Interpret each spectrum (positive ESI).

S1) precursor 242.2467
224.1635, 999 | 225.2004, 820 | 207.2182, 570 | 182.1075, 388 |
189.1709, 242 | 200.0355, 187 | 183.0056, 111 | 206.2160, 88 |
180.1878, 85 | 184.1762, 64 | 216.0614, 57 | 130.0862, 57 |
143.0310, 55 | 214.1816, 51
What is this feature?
Best ion formula, uncertain: C15H32NO+. A better scan would help confirm this. Some main peaks are unassigned, so the spectrum may be mixed. Retention 1664 s.

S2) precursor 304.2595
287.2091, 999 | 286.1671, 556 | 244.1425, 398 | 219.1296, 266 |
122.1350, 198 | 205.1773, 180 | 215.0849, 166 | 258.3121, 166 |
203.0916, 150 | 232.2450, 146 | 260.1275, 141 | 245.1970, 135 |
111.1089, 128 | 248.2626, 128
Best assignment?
Composition C18H35NNaO+; not identified further. This ion alone may not settle the call. Some main peaks are unassigned, so the spectrum may be mixed. Retention 1637 s.

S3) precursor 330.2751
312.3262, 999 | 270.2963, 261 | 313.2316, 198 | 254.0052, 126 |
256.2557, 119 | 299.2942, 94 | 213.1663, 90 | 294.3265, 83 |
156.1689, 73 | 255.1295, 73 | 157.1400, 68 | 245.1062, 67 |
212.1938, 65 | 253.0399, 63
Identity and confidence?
Composition C20H37NNaO+; not identified further. This ion alone may not settle the call. Retention 1630 s.

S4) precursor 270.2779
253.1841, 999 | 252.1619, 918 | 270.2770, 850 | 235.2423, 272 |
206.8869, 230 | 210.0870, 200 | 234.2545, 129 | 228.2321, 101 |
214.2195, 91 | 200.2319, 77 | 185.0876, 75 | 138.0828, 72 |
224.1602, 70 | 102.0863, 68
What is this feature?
Neutral losses: H2O + NH3 to 235.2423, C3H6 to 228.2321. No confident formula. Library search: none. Retention 1634 s.

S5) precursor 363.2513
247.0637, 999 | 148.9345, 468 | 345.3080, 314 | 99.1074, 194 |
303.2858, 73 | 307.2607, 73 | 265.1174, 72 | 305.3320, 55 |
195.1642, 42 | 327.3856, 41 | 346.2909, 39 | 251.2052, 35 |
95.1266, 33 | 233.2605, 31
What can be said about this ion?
Composition C22H35O4+; not identified further. A better scan would help confirm this. Some main peaks are unassigned, so the spectrum may be mixed. Retention 1651 s.

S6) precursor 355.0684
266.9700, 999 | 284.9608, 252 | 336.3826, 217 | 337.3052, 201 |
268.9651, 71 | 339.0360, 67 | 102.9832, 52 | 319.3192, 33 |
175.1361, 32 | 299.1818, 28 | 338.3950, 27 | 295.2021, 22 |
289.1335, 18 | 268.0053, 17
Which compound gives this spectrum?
Likely siloxane background ion. A better scan would help confirm this. Retention 1636 s.

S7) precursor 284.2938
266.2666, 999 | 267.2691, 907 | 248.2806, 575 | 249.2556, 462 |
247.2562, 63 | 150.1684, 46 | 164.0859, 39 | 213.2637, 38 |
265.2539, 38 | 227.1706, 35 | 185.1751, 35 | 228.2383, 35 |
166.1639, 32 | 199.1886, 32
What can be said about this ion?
Best ion formula, uncertain: C18H38NO+. Some main peaks are unassigned, so the spectrum may be mixed. Retention 1645 s.

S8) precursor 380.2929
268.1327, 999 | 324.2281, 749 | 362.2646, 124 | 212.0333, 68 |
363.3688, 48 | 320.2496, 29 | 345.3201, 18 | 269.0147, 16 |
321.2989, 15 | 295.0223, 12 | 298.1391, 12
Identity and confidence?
Composition C26H38NO+; not identified further. A better scan would help confirm this. Some main peaks are unassigned, so the spectrum may be mixed. Retention 1631 s.

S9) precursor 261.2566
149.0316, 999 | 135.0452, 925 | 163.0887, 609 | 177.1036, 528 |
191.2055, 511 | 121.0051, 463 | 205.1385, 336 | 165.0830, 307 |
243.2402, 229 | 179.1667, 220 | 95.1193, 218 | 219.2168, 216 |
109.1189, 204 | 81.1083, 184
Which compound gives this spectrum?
Composition C19H33+; not identified further. A better scan would help confirm this. Some main peaks are unassigned, so the spectrum may be mixed. Retention 1654 s.

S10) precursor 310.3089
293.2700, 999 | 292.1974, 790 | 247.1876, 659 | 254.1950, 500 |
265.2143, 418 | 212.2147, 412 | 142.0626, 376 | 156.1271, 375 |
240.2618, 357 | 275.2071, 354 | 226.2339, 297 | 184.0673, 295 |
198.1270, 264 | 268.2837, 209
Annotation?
Best ion formula, uncertain: C20H40NO+. Some main peaks are unassigned, so the spectrum may be mixed. Retention 1655 s.

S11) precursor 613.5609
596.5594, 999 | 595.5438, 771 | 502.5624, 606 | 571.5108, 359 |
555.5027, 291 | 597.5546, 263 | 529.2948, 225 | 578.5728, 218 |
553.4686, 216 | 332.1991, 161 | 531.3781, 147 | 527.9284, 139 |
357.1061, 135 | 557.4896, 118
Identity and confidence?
Composition C38H74N2NaO2+; not identified further. This ion alone may not settle the call. Retention 1666 s.

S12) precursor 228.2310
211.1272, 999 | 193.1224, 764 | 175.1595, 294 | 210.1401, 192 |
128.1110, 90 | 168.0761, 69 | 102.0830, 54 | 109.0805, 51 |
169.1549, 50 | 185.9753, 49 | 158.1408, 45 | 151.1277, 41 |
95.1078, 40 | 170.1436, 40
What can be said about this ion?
Best ion formula, uncertain: C14H30NO+. Some main peaks are unassigned, so the spectrum may be mixed. Retention 1660 s.

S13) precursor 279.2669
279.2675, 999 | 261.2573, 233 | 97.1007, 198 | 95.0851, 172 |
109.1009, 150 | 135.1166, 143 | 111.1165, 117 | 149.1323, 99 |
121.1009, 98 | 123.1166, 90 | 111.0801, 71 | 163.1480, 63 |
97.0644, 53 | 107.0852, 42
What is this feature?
A weak lead: FA 19:1, C19H36O2, [M+H-H2O]+. Retention 1646 s.
Fragment ions: 279.2675 = C19H35O+ (precursor); 261.2573 = C19H33+ loss of H2O; 163.1480 = C12H19+; 149.1323 = C11H17+; 135.1166 = C10H15+; 123.1166 = C9H15+; 121.1009 = C9H13+; 111.1165 = C8H15+; 111.0801 = C7H11O+; 109.1009 = C8H13+; 107.0852 = C8H11+; 97.1007 = C7H13+; 97.0644 = C6H9O+; 95.0851 = C7H11+

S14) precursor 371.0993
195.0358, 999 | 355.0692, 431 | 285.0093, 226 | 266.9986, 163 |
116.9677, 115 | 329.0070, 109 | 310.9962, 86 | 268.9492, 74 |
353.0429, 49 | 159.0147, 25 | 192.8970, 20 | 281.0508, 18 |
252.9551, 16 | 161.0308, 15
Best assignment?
Likely siloxane background ion. Retention 1626 s.

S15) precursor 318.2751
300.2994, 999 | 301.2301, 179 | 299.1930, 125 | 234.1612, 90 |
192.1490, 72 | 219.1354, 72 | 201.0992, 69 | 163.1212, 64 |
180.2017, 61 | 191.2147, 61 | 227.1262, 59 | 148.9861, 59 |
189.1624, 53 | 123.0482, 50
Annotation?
Composition C19H37NNaO+; not identified further. This ion alone may not settle the call. Retention 1659 s.

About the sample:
Species: Homo sapiens
Mass spectrometer: LTQ Orbitrap Velos
Preparation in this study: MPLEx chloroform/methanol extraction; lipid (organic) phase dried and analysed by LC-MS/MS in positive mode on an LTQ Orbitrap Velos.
Time: 24 hours
Treatment: mock infection
Method: lipidomics, positive mode
Material: Calu-3 2B4 cells
Data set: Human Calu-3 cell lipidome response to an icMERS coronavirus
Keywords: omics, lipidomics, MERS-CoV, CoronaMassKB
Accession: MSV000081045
